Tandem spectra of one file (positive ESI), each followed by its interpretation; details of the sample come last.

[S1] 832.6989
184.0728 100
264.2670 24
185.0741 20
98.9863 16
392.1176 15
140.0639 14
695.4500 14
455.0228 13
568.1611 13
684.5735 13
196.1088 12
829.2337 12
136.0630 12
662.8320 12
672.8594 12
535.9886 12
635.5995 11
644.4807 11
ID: Best ion formula, uncertain: C47H96N2O7P+. What was isolated is the M+1 isotope of that ion. RT = 6.0 min

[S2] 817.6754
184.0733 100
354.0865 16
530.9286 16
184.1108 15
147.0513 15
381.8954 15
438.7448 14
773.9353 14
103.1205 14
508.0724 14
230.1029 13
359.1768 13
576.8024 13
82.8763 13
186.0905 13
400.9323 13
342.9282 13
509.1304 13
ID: Best ion formula, uncertain: C46H94N2O7P+. This scan alone may not settle the call. Some main peaks are unassigned, so the spectrum may be mixed. RT = 6.0 min

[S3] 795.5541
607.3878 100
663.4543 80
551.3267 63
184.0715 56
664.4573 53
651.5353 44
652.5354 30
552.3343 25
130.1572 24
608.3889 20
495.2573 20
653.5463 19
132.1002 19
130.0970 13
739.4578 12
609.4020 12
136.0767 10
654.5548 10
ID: By mass alone: 130.0970 C5H12N3O+. RT = 10.7 min

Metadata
Mass spectrometer: maXis
Study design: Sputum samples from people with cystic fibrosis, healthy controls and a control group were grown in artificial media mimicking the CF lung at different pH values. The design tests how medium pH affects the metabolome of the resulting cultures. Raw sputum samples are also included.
Run type: blank
Data set: WinCF pH Experiments
MassIVE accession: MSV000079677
